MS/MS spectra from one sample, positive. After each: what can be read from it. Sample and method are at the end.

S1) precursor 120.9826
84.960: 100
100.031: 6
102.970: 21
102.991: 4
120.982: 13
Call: Likely inorganic or metal-containing ion. A better scan would help confirm this. Elutes at 255 s.

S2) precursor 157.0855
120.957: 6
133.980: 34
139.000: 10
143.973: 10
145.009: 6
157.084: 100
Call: Best ion formula, uncertain: C6H14NaO3+. A better scan would help confirm this. Elutes at 255 s.

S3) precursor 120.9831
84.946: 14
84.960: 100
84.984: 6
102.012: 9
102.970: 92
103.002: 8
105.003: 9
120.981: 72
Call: Likely inorganic or metal-containing ion. A better scan would help confirm this. Elutes at 258 s.

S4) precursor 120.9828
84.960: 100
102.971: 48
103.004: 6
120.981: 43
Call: Likely inorganic or metal-containing ion. A better scan would help confirm this. Elutes at 259 s.

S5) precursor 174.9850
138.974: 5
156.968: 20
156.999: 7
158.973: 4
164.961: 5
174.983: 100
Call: Likely inorganic or metal-containing ion. A better scan would help confirm this. Elutes at 261 s.

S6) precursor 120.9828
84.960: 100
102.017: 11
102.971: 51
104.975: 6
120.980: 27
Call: Likely inorganic or metal-containing ion. A better scan would help confirm this. Elutes at 262 s.

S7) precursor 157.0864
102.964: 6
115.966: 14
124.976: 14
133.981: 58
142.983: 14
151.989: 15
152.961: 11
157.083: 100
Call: Likely inorganic or metal-containing ion. Elutes at 264 s.

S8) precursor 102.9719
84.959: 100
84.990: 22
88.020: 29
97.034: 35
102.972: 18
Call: Likely inorganic or metal-containing ion. A better scan would help confirm this. Elutes at 265 s.

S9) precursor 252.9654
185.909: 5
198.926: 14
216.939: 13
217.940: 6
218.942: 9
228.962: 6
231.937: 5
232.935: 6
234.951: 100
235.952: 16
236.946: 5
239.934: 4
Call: Likely inorganic or metal-containing ion. Elutes at 265 s.

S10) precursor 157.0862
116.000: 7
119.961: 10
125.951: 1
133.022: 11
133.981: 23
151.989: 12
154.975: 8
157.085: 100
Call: Likely inorganic or metal-containing ion. A better scan would help confirm this. Elutes at 265 s.

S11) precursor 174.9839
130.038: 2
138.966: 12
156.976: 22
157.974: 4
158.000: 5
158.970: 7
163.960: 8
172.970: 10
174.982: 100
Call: Likely inorganic or metal-containing ion. Elutes at 266 s.

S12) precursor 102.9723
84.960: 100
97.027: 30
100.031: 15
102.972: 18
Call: Likely inorganic or metal-containing ion. A better scan would help confirm this. Elutes at 268 s.

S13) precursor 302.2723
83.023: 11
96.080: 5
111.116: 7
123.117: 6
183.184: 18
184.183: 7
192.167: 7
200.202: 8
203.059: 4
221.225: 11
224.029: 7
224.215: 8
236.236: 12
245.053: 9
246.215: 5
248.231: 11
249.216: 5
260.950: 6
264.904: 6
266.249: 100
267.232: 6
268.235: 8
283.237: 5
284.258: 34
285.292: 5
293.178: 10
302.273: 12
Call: Best ion formula, uncertain: C17H36NO3+. A better scan would help confirm this. Elutes at 275 s.
Peak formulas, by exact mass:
m/z 96.080 C6H10N+
m/z 111.116 C8H15+ loss of C9H21NO3
m/z 123.117 C9H15+ loss of C8H21NO3
m/z 200.202 C12H26NO+ loss of C5H10O2
m/z 221.225 C16H29+ loss of CH7NO3
m/z 236.236 C16H30N+ loss of CH6O3
m/z 266.249 C17H32NO+ loss of 2 H2O
m/z 267.232 C17H31O2+ loss of H2O + NH3
m/z 284.258 C17H34NO2+ loss of H2O

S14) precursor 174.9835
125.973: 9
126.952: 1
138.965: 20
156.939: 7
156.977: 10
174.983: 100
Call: Likely inorganic or metal-containing ion. A better scan would help confirm this. Elutes at 275 s.

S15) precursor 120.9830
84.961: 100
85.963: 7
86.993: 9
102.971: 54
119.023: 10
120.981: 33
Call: Likely inorganic or metal-containing ion. A better scan would help confirm this. Elutes at 278 s.

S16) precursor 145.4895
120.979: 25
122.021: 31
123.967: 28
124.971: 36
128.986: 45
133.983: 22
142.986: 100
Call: Likely inorganic or metal-containing ion. A better scan would help confirm this. Elutes at 288 s.

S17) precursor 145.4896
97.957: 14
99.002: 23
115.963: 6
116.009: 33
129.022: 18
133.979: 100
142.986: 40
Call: Likely inorganic or metal-containing ion. Elutes at 289 s.

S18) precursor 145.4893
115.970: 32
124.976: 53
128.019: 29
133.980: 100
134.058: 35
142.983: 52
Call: Likely inorganic or metal-containing ion. Elutes at 290 s.

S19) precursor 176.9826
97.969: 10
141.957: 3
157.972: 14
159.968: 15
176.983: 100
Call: Likely inorganic or metal-containing ion. A better scan would help confirm this. Elutes at 292 s.

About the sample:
Organism: Homo sapiens
Acquired on: maXis
Sample metadata: material: facial skin swab; clinical group: healthy; extract: ethanol-water 1:1; method: C18 reverse phase, ESI positive, maXis
Data set: Shiseido skin samples
Keywords: skin, beauty products
Repository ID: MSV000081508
